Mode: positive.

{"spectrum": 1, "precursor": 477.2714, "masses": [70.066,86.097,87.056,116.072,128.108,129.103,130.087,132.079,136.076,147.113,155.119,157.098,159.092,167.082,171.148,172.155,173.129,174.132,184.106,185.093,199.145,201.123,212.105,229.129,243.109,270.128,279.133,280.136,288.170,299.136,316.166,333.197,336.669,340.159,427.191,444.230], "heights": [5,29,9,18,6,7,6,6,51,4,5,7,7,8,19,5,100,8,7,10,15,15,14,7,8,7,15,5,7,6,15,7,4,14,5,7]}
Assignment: Fragments with one fitting formula: 173.129 C8H17N2O2+, 159.092 C10H11N2+, 136.076 C8H10NO+, 87.056 C3H7N2O+. Often a marker: 136.076 (tyrosine immonium); isomers are possible. RT 3.0 min.

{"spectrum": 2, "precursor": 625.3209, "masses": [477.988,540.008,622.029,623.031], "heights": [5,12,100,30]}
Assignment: Tentative composition C31H46N4NaO8+. Another ion of the same compound would help confirm this. Much of the strong signal is not assigned to this ion. RT 4.1 min.

{"spectrum": 3, "precursor": 597.3643, "masses": [180.102,181.106,303.171,305.183], "heights": [100,15,12,8], "label": ["C10H14NO2+","","C17H23N2O3+","C12H25N4O5+"]}
Assignment: [M+H]+ of C33H48N4O6, probably Stercobilinogen, CCC1C(=O)NC(Cc2[nH]c(Cc3[nH]c(CC4NC(=O)C(C)C4CC)c(C)c3CCC(=O)O)c(CCC(=O)O)c2C)C1C. Likely class: Tetrapyrroles and derivatives. RT 5.6 min.
Candidates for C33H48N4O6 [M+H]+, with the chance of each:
- Stercobilinogen, CCC1C(=O)NC(Cc2[nH]c(Cc3[nH]c(CC4NC(=O)C(C)C4CC)c(C)c3CCC(=O)O)c(CCC(=O)O)c2C)C1C: 0.70
- other: 0.30

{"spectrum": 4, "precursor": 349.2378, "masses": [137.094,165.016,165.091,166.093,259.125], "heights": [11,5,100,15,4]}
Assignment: Ranked ion formulas (unconfirmed): C21H33O4+ 0.18. RT 6.5 min.

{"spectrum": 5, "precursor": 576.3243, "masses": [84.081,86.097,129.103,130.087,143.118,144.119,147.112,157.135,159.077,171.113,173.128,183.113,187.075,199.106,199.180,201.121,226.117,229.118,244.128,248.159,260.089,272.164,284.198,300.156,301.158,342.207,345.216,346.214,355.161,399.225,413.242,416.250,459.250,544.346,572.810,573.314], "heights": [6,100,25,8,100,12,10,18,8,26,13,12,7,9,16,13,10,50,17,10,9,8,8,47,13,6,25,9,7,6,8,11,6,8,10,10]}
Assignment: Fragments with one fitting formula: 173.128 C8H17N2O2+, 171.113 C8H15N2O2+, 159.077 C6H11N2O3+, 147.112 C6H15N2O2+, 143.118 C7H15N2O+, 130.087 C6H12NO2+, 129.103 C6H13N2O+, 86.097 C5H12N+. Often a marker: 86.097 (leucine or isoleucine immonium); isomers are possible. RT 4.1 min.

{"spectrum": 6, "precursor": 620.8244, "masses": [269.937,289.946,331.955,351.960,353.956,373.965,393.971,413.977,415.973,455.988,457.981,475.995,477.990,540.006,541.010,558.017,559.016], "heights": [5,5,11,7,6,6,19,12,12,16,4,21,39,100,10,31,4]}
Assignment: Reads as inorganic or metal-containing ion. RT 3.1 min.

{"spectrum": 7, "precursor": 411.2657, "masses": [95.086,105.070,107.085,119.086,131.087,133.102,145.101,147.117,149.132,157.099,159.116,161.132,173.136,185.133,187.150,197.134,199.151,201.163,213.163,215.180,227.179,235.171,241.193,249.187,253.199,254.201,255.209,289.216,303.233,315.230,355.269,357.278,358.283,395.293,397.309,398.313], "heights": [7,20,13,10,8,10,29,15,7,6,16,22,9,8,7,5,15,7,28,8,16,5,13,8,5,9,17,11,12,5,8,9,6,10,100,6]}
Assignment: Fragments with one fitting formula: 149.132 C11H17+, 147.117 C11H15+, 145.101 C11H13+, 133.102 C10H13+, 119.086 C9H11+, 107.085 C8H11+, 105.070 C8H9+. RT 6.2 min.

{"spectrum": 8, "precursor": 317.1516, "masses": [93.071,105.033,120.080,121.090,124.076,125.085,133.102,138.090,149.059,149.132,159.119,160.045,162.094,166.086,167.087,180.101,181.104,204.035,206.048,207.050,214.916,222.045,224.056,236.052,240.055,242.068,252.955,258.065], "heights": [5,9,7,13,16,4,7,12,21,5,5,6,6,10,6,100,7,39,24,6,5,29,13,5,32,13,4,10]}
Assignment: Fragments with one fitting formula: 124.076 C7H10NO+, 120.080 C8H10N+. RT 5.5 min.

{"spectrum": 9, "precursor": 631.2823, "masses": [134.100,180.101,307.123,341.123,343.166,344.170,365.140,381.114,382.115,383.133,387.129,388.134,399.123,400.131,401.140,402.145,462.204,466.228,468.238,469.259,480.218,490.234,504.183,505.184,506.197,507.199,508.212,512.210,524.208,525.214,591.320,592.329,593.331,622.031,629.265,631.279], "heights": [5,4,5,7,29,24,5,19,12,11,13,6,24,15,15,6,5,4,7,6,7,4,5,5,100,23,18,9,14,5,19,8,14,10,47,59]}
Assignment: Ranked ion formulas (unconfirmed): C27H43N4O13+ 0.32. RT 4.2 min.

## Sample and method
Sample origin: Acinonyx jubatus
MS platform: maXis
Method: C18 UHPLC, maXis Q-TOF, positive mode
Material: feces
Treatment: diet transition phase 1
Extract: 50% methanol
Study: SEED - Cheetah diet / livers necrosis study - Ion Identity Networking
